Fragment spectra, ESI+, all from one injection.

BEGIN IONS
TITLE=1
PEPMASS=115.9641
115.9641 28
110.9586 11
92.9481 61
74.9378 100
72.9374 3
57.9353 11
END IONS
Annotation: Reads as inorganic or metal-containing ion. Observed at 11.9 min.

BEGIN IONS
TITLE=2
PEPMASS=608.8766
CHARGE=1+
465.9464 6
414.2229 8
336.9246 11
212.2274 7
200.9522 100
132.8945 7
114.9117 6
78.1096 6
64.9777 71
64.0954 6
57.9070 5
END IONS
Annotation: Reads as inorganic or metal-containing ion. Observed at 11.8 min.

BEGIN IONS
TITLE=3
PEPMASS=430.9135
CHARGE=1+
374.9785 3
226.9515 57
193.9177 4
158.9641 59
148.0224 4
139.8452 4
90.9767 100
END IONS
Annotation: Likely salt cluster ion: C6H6O12Na7+. Observed at 10.8 min.

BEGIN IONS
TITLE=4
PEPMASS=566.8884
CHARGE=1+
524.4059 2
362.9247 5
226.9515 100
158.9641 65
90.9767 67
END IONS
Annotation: Reads as inorganic or metal-containing ion. Observed at 11.9 min.

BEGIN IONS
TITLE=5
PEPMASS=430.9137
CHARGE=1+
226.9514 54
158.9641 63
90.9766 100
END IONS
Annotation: Likely salt cluster ion: C6H6O12Na7+. Observed at 11.9 min.

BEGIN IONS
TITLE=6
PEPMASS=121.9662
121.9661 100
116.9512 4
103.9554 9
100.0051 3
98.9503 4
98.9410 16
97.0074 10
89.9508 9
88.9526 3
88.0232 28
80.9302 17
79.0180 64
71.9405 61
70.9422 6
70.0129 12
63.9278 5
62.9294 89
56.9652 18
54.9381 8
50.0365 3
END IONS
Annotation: Reads as inorganic or metal-containing ion. Observed at 11.9 min.

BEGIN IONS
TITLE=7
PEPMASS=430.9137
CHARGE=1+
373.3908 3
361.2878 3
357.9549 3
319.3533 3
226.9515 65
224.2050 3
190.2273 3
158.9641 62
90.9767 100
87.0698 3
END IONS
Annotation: Likely salt cluster ion: C6H6O12Na7+. Observed at 10.4 min.

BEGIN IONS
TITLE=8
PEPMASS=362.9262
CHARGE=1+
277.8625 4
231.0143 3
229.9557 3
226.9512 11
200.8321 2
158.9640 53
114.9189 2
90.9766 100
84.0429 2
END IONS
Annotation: Likely salt cluster ion: C5H5O10Na6+. Observed at 10.3 min.

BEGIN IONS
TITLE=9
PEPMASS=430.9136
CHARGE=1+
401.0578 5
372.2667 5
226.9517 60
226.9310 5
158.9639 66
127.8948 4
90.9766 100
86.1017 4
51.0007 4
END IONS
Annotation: Likely salt cluster ion: C6H6O12Na7+. Observed at 11.1 min.

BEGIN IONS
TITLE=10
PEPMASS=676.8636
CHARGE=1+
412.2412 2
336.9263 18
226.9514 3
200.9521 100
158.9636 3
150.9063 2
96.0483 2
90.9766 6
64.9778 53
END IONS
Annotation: Reads as inorganic or metal-containing ion. Observed at 11.9 min.

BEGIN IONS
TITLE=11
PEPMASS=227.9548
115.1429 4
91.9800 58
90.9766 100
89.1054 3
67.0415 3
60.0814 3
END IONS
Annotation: Reads as inorganic or metal-containing ion. This scan alone may not settle the call. Observed at 11.9 min.

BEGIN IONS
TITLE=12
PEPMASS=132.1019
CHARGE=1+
132.1018 62 C6H14NO2+ (precursor)
121.9661 31
103.9555 3
90.9767 3
73.0287 100 C3H5O2+ (loss of C3H9N)
62.9294 40
60.0812 35 C3H10N+ (loss of C3H4O2)
END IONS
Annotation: Likely formula C6H14NO2 ([M]+, ion C6H14NO2+). Observed at 11.7 min.
Chance of each structure: 0.32 2-formyloxyethyl(trimethyl)azanium, C[N+](C)(C)CCOC=O as [M]+ | 0.11 Beta-alanine betaine, C[N+](C)(C)CCC(=O)[O-] as [M+H]+ | 0.57 not listed

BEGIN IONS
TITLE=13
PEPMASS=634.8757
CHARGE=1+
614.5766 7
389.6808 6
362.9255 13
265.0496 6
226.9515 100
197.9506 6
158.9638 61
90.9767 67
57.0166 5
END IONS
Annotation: Reads as inorganic or metal-containing ion. Observed at 11.9 min.

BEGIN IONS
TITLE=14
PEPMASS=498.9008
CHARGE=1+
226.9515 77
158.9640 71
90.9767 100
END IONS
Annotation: Likely salt cluster ion: C7H3O10F6Na6+. Observed at 11.8 min.

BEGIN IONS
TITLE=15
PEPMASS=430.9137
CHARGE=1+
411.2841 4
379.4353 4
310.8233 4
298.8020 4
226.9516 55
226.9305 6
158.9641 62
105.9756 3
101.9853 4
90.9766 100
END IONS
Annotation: Likely salt cluster ion: C6H6O12Na7+. Observed at 11.5 min.

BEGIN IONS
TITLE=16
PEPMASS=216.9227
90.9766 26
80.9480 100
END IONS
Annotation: Likely salt cluster ion: C2H2O4ClNa4+. Observed at 11.8 min.

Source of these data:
Source given for the study: environmental samples
MS platform: Q Exactive
Study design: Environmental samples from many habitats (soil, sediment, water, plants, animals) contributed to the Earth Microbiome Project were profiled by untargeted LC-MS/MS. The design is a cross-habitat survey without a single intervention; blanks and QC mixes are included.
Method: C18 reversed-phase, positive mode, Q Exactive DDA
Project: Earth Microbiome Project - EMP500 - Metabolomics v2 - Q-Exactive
